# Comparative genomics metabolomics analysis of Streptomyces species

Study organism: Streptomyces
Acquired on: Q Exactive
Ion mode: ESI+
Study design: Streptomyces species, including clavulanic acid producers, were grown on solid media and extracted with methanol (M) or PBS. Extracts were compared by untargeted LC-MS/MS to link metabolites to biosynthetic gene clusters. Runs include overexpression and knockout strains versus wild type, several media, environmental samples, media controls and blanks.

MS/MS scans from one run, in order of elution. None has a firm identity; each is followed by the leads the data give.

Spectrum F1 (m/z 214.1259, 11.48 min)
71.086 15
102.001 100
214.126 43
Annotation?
C11H19NOS, seen as [M+H]+; assigned to Octhilinone, CCCCCCCCn1sccc1=O. Estimated probability 0.97.
Possible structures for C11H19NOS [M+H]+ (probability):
  0.97 Octhilinone, CCCCCCCCn1sccc1=O
  0.03 none of these
Peak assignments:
  214.126 C11H20NOS+ (precursor)
  102.001 C3H4NOS+ loss of C8H16
  71.086 C5H11+ from *CCCCC

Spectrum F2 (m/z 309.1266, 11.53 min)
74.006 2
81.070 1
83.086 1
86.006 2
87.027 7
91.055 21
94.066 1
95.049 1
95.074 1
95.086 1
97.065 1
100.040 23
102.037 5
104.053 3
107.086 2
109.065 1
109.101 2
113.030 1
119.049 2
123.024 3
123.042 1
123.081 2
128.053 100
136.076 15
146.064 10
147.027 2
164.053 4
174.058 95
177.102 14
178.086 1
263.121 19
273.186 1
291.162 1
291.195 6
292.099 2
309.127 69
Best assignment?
Likely benzylpenilloic acid, CC1(C)SC(CNC(=O)Cc2ccccc2)NC1C(=O)O (C15H20N2O3S, [M+H]+). Class: Carboxylic acids and derivatives. Estimated probability 0.78.
Possible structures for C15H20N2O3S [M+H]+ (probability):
  0.78 benzylpenilloic acid, CC1(C)SC(CNC(=O)Cc2ccccc2)NC1C(=O)O
  0.22 none of these
Peak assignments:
  309.127 C15H21N2O3S+ (precursor)
  263.121 C14H19N2OS+ loss of CH2O2
  177.102 C10H13N2O+ loss of C5H8O2S
  174.058 C7H12NO2S+ from *CC1NC(C(=O)O)C(C)(C)S1
  164.053 C9H10NS+ loss of C6H11NO3
  146.064 C6H12NOS+ loss of C9H9NO2
  136.076 C8H10NO+ from *NC(=O)Cc1ccccc1
  128.053 C6H10NS+ loss of C9H11NO3
  102.037 C4H8NS+
  100.040 C4H6NO2+
  91.055 C7H7+ benzyl/tropylium
  87.027 C4H7S+

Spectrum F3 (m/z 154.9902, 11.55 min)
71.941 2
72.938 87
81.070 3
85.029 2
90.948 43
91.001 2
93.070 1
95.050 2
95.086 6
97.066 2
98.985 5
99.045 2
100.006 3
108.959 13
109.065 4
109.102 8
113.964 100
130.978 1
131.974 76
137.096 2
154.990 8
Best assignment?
Reads as inorganic or metal-containing ion. Estimated probability 0.80.

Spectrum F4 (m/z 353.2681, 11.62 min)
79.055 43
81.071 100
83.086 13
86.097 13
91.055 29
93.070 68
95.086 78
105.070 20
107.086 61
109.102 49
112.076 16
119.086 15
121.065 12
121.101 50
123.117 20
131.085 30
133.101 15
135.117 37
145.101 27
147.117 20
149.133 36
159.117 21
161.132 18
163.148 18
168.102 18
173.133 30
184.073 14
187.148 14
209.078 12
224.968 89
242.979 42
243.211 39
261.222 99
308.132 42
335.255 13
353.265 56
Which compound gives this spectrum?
Fragments with one fitting formula: 163.148 C12H19+, 161.132 C12H17+, 149.133 C11H17+, 145.101 C11H13+, 135.117 C10H15+, 133.101 C10H13+, 131.085 C10H11+, 123.117 C9H15+, 121.101 C9H13+, 121.065 C8H9O+, 119.086 C9H11+, 112.076 C6H10NO+, 109.102 C8H13+, 107.086 C8H11+, 105.070 C8H9+, 95.086 C7H11+, 93.070 C7H9+, 91.055 C7H7+, 86.097 C5H12N+, 83.086 C6H11+, 81.071 C6H9+, 79.055 C6H7+. Possible markers: 91.055 (benzyl or tropylium).

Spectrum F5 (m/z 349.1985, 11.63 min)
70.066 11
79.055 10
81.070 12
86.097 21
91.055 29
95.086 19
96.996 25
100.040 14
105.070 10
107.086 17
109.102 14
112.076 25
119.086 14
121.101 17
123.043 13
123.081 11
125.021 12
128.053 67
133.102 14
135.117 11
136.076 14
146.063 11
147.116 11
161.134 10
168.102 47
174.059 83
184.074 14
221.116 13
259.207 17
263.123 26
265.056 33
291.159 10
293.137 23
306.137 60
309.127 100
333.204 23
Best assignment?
Losses from the precursor: C4H8 to 293.137. Fragments with one fitting formula: 136.076 C8H10NO+, 135.117 C10H15+, 133.102 C10H13+, 123.081 C8H11O+, 121.101 C9H13+, 119.086 C9H11+, 112.076 C6H10NO+, 109.102 C8H13+, 107.086 C8H11+, 105.070 C8H9+, 100.040 C4H6NO2+, 95.086 C7H11+, 91.055 C7H7+, 81.070 C6H9+. Possible markers: 91.055 (benzyl or tropylium).

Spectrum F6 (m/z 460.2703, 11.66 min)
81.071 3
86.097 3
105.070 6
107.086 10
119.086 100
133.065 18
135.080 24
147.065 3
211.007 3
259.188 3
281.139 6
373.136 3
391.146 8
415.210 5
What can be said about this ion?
Formula candidates: C26H38NO6+ (68% of fragment height). Fragments with one fitting formula: 135.080 C9H11O+, 119.086 C9H11+, 107.086 C8H11+, 105.070 C8H9+.

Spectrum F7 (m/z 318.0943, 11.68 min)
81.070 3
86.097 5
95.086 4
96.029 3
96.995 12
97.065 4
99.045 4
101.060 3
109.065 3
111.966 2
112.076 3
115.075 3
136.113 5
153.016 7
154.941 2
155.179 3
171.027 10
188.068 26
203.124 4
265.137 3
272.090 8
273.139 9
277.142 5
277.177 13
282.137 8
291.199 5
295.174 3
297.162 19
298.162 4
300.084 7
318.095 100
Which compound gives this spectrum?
C14H17NNaO6+; most likely C14H17NO6 as [M+Na]+. No structure assigned. Class: Carboxylic acids and derivatives. This ion alone may not settle the call. Estimated probability 0.89.
Peak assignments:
  318.095 C14H17NNaO6+ (precursor)
  300.084 C14H15NNaO5+ loss of H2O
  272.090 C13H15NNaO4+ loss of CH2O2
  188.068 C9H11NNaO2+ loss of C5H6O4
  171.027 C5H8NaO5+ loss of C9H9NO
  153.016 C5H6NaO4+ loss of C9H11NO2
  136.113 C9H14N+ loss of C5H3NaO6
  115.075 C6H11O2+
  112.076 C6H10NO+
  109.065 C7H9O+
  101.060 C5H9O2+
  99.045 C5H7O2+
  97.065 C6H9O+
  96.029 CH6NO4+
  95.086 C7H11+
  86.097 C5H12N+
  81.070 C6H9+

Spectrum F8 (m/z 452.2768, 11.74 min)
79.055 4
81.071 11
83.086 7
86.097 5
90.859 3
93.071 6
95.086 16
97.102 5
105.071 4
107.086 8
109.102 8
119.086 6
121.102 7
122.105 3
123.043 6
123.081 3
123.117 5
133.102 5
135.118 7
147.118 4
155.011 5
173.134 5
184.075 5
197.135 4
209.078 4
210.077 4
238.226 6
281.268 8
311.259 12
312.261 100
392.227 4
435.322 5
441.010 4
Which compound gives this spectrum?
Tentative composition C21H43NO7P+.
